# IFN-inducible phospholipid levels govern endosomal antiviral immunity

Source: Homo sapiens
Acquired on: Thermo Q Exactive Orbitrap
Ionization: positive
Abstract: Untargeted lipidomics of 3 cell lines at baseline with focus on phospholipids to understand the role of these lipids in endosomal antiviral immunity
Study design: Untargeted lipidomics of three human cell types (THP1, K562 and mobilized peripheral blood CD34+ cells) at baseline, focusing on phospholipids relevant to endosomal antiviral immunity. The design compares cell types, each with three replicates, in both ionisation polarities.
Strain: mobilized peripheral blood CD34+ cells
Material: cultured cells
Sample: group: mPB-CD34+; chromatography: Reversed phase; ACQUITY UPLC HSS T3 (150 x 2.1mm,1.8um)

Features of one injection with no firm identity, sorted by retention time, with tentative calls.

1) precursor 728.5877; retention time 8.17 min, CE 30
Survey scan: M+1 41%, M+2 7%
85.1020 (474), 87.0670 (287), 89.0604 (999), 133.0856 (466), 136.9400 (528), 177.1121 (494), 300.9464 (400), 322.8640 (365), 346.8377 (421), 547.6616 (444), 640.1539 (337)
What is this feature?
Tentatively CCCCCCCCCCCCCCCCCCOCCOCCOCCOCCOCCOCCOCCOCCOCCOCCO or a related isomer (C38H78O11, [M+NH4]+).

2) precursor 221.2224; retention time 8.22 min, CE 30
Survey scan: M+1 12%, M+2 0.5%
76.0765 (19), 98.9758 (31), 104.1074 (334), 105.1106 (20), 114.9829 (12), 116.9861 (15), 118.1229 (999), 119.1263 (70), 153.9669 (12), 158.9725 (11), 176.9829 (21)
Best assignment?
Fragments with one fitting formula: 118.1229 C6H16NO+, 104.1074 C5H14NO+.

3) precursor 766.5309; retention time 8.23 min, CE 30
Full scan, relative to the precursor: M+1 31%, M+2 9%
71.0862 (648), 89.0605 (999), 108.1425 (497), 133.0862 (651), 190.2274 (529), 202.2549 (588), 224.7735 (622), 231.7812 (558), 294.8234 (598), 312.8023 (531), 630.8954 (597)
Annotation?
Best ion formula, uncertain: C39H76NO13+. Much of the strong signal is not assigned to this ion.

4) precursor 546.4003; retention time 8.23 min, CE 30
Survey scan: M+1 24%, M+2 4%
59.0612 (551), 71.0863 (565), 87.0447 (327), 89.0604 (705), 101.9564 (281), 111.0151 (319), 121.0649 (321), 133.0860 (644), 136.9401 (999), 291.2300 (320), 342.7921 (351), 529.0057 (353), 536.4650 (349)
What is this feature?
Best ion formula, uncertain: C29H56NO8+. The call may need more than this one scan.

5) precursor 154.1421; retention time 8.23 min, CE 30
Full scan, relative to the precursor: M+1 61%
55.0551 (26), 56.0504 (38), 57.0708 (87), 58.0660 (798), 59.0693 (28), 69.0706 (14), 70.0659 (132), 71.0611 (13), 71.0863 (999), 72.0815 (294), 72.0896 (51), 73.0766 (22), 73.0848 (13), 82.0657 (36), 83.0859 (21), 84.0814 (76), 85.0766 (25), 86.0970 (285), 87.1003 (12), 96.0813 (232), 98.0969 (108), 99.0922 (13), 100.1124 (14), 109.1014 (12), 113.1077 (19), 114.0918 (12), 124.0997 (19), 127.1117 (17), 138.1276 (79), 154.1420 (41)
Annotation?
The ion is C9H17N2+. What was isolated is the M+1 isotope of that ion. Estimated probability 0.97.

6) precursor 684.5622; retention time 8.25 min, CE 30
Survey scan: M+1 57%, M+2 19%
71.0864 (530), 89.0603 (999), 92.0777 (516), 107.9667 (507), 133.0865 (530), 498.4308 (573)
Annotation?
C36H78NO10+; most likely C36H74O10 as [M+NH4]+. No structure assigned. Estimated probability 0.74.
Possible structures for C36H74O10 [M+NH4]+ (probability): 0.11 CCCCCCCCCCCCCOCCOCCOCCOCCOCCOCCOCCOCCOCCOCC(C)CC; 0.04 CCCCCCCCCCCCCOCCOCCOCCOCCOCCOCCOCCOCCOCCOCCCCC; 0.03 CCCCCCCCCCCCCCCCCCOCCOCCOCCOCCOCCOCCOCCOCCOCCO; 0.03 CCCCCCCCCCOCCOCCOCCOCCOCCOCCOCCOCCOCCOCCCCCCCC; 0.79 none of these
Annotated peaks: 71.0864 = C5H11+

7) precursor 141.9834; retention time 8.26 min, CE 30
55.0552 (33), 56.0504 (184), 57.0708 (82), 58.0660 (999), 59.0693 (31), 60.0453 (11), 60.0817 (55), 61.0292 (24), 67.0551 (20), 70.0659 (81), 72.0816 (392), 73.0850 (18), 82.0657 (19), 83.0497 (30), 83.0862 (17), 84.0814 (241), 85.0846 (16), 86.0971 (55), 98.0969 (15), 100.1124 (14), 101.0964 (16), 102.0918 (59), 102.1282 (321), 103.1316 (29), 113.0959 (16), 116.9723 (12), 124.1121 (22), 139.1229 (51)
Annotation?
Unknown. The spectrum may be mixed.

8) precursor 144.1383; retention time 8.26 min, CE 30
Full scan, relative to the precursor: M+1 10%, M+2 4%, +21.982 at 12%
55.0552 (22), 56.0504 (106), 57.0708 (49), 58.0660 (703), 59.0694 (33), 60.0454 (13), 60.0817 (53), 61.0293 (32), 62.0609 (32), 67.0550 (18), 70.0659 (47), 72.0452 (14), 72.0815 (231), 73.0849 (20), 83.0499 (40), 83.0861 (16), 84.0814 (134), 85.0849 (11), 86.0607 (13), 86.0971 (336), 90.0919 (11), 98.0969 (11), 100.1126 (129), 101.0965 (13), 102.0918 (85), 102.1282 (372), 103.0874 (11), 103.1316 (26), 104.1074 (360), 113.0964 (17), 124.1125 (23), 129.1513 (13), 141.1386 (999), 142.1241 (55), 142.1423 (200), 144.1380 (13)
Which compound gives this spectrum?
C8H18NO+; most likely C8H17NO as [M+H]+. No structure assigned. Estimated probability 0.83.
Annotated peaks: 144.1380 = precursor; 104.1074 = C5H14NO+ (C3H4 lost); 102.1282 = C6H16N+ (C2H2O lost); 102.0918 = C5H12NO+ (C3H6 lost); 100.1126 = C6H14N+ (C2H4O lost); 86.0971 = C5H12N+ (C3H6O lost); 84.0814 = C5H10N+ (C3H8O lost); 72.0815 = C4H10N+ (C4H8O lost); 70.0659 = C4H8N+ (C4H10O lost); 60.0817 = C3H10N+ (C5H8O lost); 58.0660 = C3H8N+ (C5H10O lost); 57.0708 = C4H9+ (C4H9NO lost); 56.0504 = C3H6N+ (C5H12O lost)

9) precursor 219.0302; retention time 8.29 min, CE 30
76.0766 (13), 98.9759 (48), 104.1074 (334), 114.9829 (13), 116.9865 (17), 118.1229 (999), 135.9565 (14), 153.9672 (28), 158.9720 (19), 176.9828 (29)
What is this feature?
Unknown. The spectrum may be mixed.

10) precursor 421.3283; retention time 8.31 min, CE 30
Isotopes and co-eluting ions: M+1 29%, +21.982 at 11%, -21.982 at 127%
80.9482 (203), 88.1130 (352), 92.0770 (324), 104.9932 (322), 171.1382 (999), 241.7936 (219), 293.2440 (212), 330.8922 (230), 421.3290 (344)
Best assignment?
Best ion formula, uncertain: C24H46NaO4+. This ion alone may not settle the call.

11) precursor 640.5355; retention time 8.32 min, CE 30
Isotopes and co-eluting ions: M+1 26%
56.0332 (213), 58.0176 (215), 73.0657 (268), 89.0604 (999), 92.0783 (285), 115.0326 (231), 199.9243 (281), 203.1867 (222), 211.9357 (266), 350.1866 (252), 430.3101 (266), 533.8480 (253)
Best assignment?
Best ion formula, uncertain: C34H74NO9+.

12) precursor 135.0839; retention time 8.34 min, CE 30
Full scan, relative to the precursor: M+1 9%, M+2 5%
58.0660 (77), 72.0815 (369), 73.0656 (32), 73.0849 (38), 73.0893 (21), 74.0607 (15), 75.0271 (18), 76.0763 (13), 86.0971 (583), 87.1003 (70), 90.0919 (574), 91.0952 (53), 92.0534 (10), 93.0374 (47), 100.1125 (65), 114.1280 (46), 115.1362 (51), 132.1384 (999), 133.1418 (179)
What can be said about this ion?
Fragments with one fitting formula: 72.0815 C4H10N+.

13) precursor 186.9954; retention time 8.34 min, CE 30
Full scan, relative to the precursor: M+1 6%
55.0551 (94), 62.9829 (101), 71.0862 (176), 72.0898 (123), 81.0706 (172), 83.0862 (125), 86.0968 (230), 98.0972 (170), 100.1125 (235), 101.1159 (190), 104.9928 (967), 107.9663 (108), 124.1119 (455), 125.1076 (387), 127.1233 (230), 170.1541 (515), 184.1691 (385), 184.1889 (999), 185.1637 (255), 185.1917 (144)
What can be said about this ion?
Unknown.

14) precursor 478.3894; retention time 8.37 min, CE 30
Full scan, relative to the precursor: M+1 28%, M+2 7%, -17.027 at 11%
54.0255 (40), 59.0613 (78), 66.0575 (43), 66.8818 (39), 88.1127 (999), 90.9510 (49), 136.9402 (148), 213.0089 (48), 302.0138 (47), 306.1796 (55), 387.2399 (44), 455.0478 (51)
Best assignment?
The ion is C29H52NO4+. This scan alone may not settle the call. Estimated probability 0.95.
Annotated peaks: 88.1127 = C5H14N+

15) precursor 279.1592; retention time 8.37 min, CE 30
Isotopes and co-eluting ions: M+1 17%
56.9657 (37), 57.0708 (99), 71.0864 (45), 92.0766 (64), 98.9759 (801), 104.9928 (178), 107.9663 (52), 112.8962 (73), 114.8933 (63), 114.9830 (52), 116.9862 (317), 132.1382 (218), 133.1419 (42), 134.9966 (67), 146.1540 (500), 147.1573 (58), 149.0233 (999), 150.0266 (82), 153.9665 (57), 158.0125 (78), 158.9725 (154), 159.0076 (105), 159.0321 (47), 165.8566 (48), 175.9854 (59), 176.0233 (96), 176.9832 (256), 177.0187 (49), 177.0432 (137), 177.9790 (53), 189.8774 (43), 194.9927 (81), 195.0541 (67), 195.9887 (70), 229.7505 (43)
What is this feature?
Tentatively Dibutyl phthalate, CCCCOC(=O)c1ccccc1C(=O)OCCCC or a related isomer (C16H22O4, [M+H]+). Much of the strong signal is not assigned to this ion.
